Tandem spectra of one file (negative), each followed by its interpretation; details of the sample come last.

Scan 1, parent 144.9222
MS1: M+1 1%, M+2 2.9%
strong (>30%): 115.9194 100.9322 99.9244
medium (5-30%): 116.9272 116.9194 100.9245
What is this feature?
Reads as inorganic or metal-containing ion. Retention time: 682 s. Collision energy 60.

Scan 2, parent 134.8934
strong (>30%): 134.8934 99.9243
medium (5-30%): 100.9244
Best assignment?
Reads as inorganic or metal-containing ion. This scan alone may not settle the call. Retention time: 662 s. Collision energy 60.

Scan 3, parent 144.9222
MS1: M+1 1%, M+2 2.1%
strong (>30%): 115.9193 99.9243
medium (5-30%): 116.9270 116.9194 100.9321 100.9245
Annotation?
Reads as inorganic or metal-containing ion. Retention time: 628 s. Collision energy 60.

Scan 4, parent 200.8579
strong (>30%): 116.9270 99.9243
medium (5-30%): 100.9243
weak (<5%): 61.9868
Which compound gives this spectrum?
Reads as inorganic or metal-containing ion. Retention time: 654 s. Collision energy 60.

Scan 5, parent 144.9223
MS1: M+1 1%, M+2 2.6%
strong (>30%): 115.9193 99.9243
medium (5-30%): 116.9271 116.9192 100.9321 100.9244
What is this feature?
Reads as inorganic or metal-containing ion. Retention time: 641 s. Collision energy 60.

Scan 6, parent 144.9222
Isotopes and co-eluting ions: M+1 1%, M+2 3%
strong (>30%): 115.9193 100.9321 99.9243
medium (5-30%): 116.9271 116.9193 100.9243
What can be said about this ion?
Reads as inorganic or metal-containing ion. Retention time: 656 s. Collision energy 60.

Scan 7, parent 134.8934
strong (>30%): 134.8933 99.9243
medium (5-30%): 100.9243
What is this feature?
Reads as inorganic or metal-containing ion. Retention time: 645 s. Collision energy 60.

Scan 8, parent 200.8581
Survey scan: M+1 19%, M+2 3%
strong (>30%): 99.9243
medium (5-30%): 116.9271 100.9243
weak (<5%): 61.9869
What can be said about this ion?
Reads as inorganic or metal-containing ion. Retention time: 667 s. Collision energy 60.

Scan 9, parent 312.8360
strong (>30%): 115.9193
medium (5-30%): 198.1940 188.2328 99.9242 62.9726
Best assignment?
Reads as inorganic or metal-containing ion. Retention time: 654 s. Collision energy 60.

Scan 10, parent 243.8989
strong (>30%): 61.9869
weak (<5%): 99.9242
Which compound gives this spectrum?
Reads as inorganic or metal-containing ion. Retention time: 678 s. Collision energy 60.

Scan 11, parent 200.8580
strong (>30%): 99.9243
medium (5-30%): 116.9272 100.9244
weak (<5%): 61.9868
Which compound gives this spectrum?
Reads as inorganic or metal-containing ion. Retention time: 679 s. Collision energy 60.

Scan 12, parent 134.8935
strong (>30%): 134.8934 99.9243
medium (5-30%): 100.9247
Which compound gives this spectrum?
Reads as inorganic or metal-containing ion. Retention time: 633 s. Collision energy 60.

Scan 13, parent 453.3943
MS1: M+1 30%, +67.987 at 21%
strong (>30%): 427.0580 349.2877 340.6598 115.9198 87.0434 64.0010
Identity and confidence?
Best ion formula, uncertain: C28H53O4-. This scan alone may not settle the call. Some main peaks are unassigned, so the spectrum may be mixed. Retention time: 648 s. Collision energy 60.

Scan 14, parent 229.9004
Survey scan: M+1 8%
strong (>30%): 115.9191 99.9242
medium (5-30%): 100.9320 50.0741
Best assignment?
Reads as inorganic or metal-containing ion. Retention time: 645 s. Collision energy 60.

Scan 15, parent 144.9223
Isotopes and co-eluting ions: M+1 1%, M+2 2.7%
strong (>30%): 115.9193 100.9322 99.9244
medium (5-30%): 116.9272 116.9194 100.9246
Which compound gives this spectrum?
Reads as inorganic or metal-containing ion. Retention time: 669 s. Collision energy 60.

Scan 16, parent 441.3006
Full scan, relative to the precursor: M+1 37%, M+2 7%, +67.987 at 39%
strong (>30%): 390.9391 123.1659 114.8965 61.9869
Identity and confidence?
Best ion formula, uncertain: C28H41O4-. Some main peaks are unassigned, so the spectrum may be mixed. Retention time: 637 s. Collision energy 60.

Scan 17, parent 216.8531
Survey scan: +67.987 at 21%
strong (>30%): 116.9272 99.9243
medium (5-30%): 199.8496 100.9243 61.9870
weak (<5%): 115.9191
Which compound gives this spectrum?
Reads as inorganic or metal-containing ion. Retention time: 637 s. Collision energy 60.

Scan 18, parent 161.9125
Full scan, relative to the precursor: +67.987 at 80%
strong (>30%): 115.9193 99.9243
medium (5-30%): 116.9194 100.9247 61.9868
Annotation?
Reads as inorganic or metal-containing ion. Retention time: 671 s. Collision energy 60.

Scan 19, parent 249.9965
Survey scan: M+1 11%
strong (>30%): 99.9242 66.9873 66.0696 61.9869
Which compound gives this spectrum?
Reads as inorganic or metal-containing ion. Retention time: 675 s. Collision energy 60.

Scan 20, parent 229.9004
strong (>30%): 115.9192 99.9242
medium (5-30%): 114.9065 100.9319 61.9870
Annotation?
Reads as inorganic or metal-containing ion. Retention time: 660 s. Collision energy 60.

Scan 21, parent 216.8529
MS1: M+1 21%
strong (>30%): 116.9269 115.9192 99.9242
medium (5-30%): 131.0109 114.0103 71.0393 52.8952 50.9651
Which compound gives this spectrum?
Reads as inorganic or metal-containing ion. Retention time: 662 s. Collision energy 60.

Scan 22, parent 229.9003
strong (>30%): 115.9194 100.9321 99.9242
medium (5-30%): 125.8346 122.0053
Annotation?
Reads as inorganic or metal-containing ion. Retention time: 673 s. Collision energy 60.

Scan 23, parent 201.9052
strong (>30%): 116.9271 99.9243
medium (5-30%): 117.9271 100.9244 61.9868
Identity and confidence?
Reads as inorganic or metal-containing ion. Retention time: 680 s. Collision energy 60.

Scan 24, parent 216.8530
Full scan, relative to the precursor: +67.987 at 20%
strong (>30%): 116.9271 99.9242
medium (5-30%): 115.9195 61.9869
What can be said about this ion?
Reads as inorganic or metal-containing ion. Retention time: 650 s. Collision energy 60.

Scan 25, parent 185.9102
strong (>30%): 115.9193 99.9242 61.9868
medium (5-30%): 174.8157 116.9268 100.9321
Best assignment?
Reads as inorganic or metal-containing ion. Retention time: 648 s. Collision energy 60.

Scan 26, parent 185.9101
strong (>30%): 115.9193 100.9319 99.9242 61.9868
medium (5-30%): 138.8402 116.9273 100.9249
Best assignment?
Reads as inorganic or metal-containing ion. Retention time: 673 s. Collision energy 60.

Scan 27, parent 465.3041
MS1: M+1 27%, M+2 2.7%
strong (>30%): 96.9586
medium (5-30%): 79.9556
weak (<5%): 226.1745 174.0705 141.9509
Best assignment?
Likely formula C27H46O4S ([M-H]-, ion C27H45O4S-). Retention time: 639 s. Collision energy 60.

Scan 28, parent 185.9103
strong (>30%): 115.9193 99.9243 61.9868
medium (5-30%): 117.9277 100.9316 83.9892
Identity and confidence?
Reads as inorganic or metal-containing ion. Retention time: 661 s. Collision energy 60.

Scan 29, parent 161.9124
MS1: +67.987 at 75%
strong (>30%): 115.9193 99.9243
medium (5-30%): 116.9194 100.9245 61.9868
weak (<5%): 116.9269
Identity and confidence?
Reads as inorganic or metal-containing ion. Retention time: 658 s. Collision energy 60.

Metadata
Species: Rattus norvegicus
MS platform: Thermo Q Exactive Orbitrap
Preparation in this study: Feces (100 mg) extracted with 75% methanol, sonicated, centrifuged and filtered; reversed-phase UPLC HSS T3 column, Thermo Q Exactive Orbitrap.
This injection: health: CCl4-induced liver fibrosis; dose: 100 mg/kg body weight; material: feces; time: 2 weeks; treatment: 40% CCl4 + corn oil(Two times each week)
Title: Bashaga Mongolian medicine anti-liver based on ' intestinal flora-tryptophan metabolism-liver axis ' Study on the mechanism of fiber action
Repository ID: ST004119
